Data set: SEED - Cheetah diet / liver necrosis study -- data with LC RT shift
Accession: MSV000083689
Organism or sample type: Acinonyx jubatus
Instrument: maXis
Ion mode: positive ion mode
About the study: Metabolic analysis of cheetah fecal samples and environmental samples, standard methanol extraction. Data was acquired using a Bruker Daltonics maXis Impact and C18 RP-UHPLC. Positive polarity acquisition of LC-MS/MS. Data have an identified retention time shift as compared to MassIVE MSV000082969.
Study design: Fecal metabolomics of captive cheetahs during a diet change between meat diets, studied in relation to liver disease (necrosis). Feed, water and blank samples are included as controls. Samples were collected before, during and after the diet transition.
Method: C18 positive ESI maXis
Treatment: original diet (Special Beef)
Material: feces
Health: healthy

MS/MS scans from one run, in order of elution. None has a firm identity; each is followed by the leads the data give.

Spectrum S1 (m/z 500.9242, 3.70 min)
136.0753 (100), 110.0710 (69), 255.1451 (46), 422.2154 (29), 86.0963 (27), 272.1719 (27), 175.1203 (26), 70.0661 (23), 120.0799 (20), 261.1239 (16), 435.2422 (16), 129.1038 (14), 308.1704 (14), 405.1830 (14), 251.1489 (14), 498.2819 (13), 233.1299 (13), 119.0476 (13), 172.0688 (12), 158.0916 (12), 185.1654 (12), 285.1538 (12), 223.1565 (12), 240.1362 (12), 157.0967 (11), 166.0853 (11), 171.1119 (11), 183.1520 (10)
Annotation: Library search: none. No formula scored well. Low-mass fragments fit 136.0753 C8H10NO+, 110.0710 C5H8N3+, 86.0963 C5H12N+.

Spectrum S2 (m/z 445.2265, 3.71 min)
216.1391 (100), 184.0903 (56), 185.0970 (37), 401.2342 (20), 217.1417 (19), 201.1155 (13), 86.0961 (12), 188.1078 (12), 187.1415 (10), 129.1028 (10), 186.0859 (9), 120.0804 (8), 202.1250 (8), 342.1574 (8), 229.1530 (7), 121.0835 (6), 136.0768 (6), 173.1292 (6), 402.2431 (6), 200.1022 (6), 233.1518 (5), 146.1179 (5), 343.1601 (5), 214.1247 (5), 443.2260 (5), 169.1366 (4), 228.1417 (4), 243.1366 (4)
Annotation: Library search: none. No formula scored well. Low-mass fragments fit 129.1028 C6H13N2O+, 120.0804 C8H10N+, 86.0961 C5H12N+.

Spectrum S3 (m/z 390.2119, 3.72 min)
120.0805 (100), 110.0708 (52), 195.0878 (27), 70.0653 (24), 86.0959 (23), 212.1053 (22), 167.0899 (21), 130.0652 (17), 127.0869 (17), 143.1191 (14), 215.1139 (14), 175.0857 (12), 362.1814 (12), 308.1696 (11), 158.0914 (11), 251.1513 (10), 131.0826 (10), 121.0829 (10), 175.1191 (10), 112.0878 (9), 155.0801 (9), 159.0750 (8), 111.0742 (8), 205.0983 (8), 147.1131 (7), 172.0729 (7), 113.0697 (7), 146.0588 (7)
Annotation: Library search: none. No formula scored well. Mass differences fit C2H4 to 362.1814. Low-mass fragments fit 147.1131 C6H15N2O2+, 130.0652 C9H8N+, 127.0869 C6H11N2O+, 120.0805 C8H10N+, 110.0708 C5H8N3+, 86.0959 C5H12N+, 70.0653 C4H8N+.

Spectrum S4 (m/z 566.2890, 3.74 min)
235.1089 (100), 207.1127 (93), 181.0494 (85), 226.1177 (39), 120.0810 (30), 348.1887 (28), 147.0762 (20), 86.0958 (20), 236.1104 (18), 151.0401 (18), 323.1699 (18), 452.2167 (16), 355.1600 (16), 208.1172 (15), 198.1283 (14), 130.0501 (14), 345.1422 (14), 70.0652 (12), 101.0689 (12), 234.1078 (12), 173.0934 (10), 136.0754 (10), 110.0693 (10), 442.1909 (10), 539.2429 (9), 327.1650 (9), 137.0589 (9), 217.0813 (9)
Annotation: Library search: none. No formula scored well. Low-mass fragments fit 147.0762 C5H11N2O3+, 136.0754 C8H10NO+, 130.0501 C5H8NO3+, 120.0810 C8H10N+, 86.0958 C5H12N+, 70.0652 C4H8N+.

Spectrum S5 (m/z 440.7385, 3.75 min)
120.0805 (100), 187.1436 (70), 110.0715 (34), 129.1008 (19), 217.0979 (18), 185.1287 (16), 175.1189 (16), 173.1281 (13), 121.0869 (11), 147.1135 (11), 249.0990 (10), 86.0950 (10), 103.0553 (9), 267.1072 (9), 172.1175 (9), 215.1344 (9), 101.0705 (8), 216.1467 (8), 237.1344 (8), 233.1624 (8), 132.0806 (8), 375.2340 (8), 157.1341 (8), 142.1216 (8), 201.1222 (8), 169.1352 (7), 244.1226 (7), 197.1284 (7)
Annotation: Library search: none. No formula scored well. Low-mass fragments fit 173.1281 C8H17N2O2+, 132.0806 C9H10N+, 120.0805 C8H10N+, 110.0715 C5H8N3+, 101.0705 C4H9N2O+.

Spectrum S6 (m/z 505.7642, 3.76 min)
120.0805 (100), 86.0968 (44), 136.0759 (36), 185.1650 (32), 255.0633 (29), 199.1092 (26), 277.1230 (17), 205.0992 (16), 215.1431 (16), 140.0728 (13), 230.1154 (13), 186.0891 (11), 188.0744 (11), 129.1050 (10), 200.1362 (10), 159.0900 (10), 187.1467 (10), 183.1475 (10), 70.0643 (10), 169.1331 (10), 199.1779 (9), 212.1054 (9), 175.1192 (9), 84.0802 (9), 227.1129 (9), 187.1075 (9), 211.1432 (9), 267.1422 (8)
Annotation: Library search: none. No formula scored well. Low-mass fragments fit 136.0759 C8H10NO+, 120.0805 C8H10N+, 86.0968 C5H12N+, 84.0802 C5H10N+.

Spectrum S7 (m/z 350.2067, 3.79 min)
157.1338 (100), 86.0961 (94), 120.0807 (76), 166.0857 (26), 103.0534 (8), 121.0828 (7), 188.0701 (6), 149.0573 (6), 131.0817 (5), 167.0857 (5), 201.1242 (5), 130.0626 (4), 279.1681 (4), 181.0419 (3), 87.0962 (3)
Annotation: Tentatively Ile-Ala-Phe, CCC(C)C(N)C(=O)NC(C)C(=O)NC(Cc1ccccc1)C(=O)O or a related isomer (C18H27N3O4, [M+H]+). Likely class: Polypeptides. Confidence 0.70.
Candidates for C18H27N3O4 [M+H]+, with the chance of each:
- Ile-Ala-Phe, CCC(C)C(N)C(=O)NC(C)C(=O)NC(Cc1ccccc1)C(=O)O: 0.70
- Leu-Ala-Phe, CC(C)CC(N)C(=O)NC(C)C(=O)NC(Cc1ccccc1)C(=O)O: 0.06
- other: 0.24
Fragment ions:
- 201.1242 C9H17N2O3+
- 188.0701 C11H10NO2+
- 167.0857 C13H11+
- 166.0857 C9H12NO2+
- 157.1338 C8H17N2O+
- 131.0817 C5H11N2O2+
- 120.0807 C8H10N+
- 103.0534 C8H7+
- 86.0961 C5H12N+

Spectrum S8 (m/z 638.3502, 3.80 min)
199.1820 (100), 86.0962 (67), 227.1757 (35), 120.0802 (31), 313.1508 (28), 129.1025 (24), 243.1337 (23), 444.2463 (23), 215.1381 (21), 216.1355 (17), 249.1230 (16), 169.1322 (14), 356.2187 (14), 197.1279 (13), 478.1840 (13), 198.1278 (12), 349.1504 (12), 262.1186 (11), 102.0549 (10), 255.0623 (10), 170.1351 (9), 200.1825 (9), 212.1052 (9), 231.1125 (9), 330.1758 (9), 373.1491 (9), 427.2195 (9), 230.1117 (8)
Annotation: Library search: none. No formula scored well. Low-mass fragments fit 129.1025 C6H13N2O+, 120.0802 C8H10N+, 102.0549 C4H8NO2+, 86.0962 C5H12N+.

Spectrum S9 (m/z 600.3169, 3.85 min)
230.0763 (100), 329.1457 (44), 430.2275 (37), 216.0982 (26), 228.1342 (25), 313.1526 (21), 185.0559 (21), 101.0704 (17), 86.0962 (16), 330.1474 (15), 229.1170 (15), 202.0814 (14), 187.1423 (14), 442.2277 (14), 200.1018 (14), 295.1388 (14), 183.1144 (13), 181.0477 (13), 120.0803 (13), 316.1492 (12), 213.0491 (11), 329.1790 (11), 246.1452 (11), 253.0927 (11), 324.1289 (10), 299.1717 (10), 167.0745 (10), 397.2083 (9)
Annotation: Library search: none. No formula scored well. Low-mass fragments fit 120.0803 C8H10N+, 101.0704 C4H9N2O+, 86.0962 C5H12N+.

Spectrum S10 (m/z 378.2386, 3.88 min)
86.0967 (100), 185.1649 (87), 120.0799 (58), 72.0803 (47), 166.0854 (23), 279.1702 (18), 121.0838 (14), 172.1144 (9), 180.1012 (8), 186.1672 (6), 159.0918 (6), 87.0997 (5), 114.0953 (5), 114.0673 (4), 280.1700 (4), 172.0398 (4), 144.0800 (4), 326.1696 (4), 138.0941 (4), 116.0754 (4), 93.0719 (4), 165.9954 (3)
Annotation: Tentatively Val-Ile-Phe, CCC(C)C(NC(=O)C(N)C(C)C)C(=O)NC(Cc1ccccc1)C(=O)O or a related isomer (C20H31N3O4, [M+H]+). Likely class: Polypeptides. Confidence 0.52.
Candidates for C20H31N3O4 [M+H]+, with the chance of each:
- Val-Leu-Phe, CC(C)CC(NC(=O)C(N)C(C)C)C(=O)NC(Cc1ccccc1)C(=O)O: 0.19
- Val-Ile-Phe, CCC(C)C(NC(=O)C(N)C(C)C)C(=O)NC(Cc1ccccc1)C(=O)O: 0.08
- other: 0.73
Fragment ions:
- 280.1700 C19H22NO+ (CH10N2O3 lost)
- 279.1702 C15H23N2O3+ (C5H9NO lost)
- 185.1649 C10H21N2O+
- 180.1012 C10H14NO2+
- 172.0398 C10H6NO2+
- 166.0854 C9H12NO2+
- 159.0918 C10H11N2+
- 144.0800 C10H10N+
- 120.0799 C8H10N+
- 86.0967 C5H12N+
- 72.0803 C4H10N+

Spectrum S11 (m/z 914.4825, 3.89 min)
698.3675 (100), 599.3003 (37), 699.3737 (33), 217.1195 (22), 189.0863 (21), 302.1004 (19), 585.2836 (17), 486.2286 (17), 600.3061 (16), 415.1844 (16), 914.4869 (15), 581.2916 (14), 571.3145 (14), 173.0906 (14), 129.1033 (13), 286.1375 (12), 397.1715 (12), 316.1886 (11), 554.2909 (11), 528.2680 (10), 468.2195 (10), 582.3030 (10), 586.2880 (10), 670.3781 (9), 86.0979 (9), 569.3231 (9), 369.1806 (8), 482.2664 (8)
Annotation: Ion formula probably C40H68N9O15+. Confidence 0.62.
Fragment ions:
- 914.4869 C40H68N9O15+ (precursor)
- 698.3675 C26H52N9O13+
- 585.2836 C20H41N8O12+
- 415.1844 C18H23N8O4+
- 316.1886 C15H22N7O+
- 302.1004 C12H12N7O3+
- 217.1195 C10H13N6+
- 189.0863 C7H13N2O4+

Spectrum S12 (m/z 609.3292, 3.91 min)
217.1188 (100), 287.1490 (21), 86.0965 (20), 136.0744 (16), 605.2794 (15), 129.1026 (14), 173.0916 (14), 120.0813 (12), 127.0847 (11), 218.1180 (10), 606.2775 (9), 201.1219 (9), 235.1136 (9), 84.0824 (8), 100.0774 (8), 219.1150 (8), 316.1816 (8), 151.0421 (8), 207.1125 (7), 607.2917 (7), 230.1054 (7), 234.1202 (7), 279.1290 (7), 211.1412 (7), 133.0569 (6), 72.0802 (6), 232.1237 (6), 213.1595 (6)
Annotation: Likely formula C33H44N4O7 ([M+H]+, ion C33H45N4O7+). Likely class: Tetrapyrroles and derivatives. This scan alone may not settle the call. Confidence 0.85.
Fragment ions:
- 316.1816 C21H22N3+
- 279.1290 C9H19N4O6+
- 218.1180 C13H16NO2+
- 217.1188 C9H17N2O4+
- 213.1595 C11H21N2O2+
- 207.1125 C11H15N2O2+
- 173.0916 C7H13N2O3+
- 136.0744 C6H8N4+•
- 129.1026 C6H13N2O+
- 120.0813 C8H10N+
- 86.0965 C5H12N+
- 72.0802 C4H10N+

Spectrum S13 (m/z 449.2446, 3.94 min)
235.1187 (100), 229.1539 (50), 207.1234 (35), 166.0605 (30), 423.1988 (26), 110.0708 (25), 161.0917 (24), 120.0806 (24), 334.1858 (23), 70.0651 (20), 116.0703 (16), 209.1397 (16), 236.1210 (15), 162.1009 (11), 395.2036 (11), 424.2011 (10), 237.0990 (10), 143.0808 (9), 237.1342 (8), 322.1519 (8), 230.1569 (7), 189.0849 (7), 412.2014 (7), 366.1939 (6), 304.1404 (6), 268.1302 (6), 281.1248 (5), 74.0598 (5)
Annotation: Reads as magnesium adduct ion (MgC17H37N4O8+). Confidence 0.81.

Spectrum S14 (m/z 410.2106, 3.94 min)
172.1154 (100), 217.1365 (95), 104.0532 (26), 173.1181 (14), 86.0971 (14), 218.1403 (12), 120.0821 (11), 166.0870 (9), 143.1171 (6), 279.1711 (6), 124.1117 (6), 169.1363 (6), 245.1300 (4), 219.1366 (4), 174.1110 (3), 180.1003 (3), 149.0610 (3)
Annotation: Likely formula C20H31N3O4S ([M+H]+, ion C20H32N3O4S+). Likely class: Polypeptides. Confidence 1.00.
Candidates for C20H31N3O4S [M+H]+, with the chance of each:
- Met-Leu-Phe acetate salt, CSCCC(N)C(=O)NC(CC(C)C)C(=O)NC(Cc1ccccc1)C(=O)O: 0.30
- Met-Ile-Phe, CCC(C)C(NC(=O)C(N)CCSC)C(=O)NC(Cc1ccccc1)C(=O)O: 0.10
- other: 0.60
Fragment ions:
- 279.1711 C15H23N2O3+
- 217.1365 C10H21N2OS+
- 172.1154 C9H18NS+
- 166.0870 C9H12NO2+
- 143.1171 C7H15N2O+
- 124.1117 C8H14N+
- 104.0532 C4H10NS+
- 86.0971 C5H12N+

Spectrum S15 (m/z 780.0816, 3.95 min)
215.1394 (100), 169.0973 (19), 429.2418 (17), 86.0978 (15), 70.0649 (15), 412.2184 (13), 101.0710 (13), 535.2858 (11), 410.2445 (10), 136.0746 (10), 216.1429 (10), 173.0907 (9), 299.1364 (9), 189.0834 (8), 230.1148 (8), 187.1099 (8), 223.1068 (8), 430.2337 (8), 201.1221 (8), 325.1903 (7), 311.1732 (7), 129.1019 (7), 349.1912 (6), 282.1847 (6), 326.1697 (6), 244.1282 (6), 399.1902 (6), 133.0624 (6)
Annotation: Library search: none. No formula scored well. Low-mass fragments fit 169.0973 C8H13N2O2+, 129.1019 C6H13N2O+, 101.0710 C4H9N2O+, 70.0649 C4H8N+.

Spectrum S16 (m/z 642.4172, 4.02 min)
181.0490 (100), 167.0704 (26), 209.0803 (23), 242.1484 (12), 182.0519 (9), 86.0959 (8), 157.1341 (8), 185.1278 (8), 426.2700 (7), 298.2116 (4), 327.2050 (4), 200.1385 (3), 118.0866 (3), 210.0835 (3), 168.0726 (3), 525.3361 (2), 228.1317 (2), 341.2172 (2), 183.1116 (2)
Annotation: Likely formula C30H55N7O8 ([M+H]+, ion C30H56N7O8+). Likely class: Carboxylic acids and derivatives. This scan alone may not settle the call. Confidence 0.87.
Fragment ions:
- 426.2700 C20H36N5O5+
- 298.2116 C15H28N3O3+
- 242.1484 C9H18N6O2+•
- 209.0803 C11H13O4+
- 185.1278 C9H17N2O2+
- 181.0490 C9H9O4+
- 167.0704 C9H11O3+
- 157.1341 C8H17N2O+
- 86.0959 C5H12N+

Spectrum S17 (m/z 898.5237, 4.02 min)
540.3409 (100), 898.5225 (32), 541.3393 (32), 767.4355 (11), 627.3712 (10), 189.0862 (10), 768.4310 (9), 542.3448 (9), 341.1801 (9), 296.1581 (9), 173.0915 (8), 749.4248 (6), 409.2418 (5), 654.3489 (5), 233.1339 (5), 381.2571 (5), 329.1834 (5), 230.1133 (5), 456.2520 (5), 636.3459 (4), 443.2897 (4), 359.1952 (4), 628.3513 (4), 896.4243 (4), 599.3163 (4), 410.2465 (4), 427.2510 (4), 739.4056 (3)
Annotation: Ion formula probably C41H72N9O13+. Confidence 0.57.
Fragment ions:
- 898.5225 C41H72N9O13+ (precursor)
- 768.4310 C39H58N7O9+
- 767.4355 C40H59N6O9+
- 749.4248 C40H57N6O8+
- 654.3489 C33H52NO12+
- 541.3393 C30H45N4O5+
- 443.2897 C26H39N2O4+
- 341.1801 C14H29O9+
- 329.1834 C15H21N8O+
- 296.1581 C10H18N9O2+
- 230.1133 C9H16N3O4+
- 189.0862 C7H13N2O4+
- 173.0915 C7H13N2O3+

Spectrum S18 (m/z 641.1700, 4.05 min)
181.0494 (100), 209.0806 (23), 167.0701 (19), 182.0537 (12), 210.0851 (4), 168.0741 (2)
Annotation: Ion formula probably C28H33O17+. Confidence 0.67.
Fragment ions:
- 209.0806 C11H13O4+
- 181.0494 C9H9O4+
- 167.0701 C9H11O3+

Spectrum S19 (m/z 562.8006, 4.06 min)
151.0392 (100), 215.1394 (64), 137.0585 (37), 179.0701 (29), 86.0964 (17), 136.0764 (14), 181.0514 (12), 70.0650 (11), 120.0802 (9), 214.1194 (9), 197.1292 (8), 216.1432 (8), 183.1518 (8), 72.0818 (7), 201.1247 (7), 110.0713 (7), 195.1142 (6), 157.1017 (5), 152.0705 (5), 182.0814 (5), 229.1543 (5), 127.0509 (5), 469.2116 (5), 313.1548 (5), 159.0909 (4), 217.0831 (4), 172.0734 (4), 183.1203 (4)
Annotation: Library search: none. No formula scored well. Low-mass fragments fit 157.1017 C12H13+, 152.0705 C8H10NO2+, 120.0802 C8H10N+, 110.0713 C5H8N3+, 86.0964 C5H12N+, 70.0650 C4H8N+.
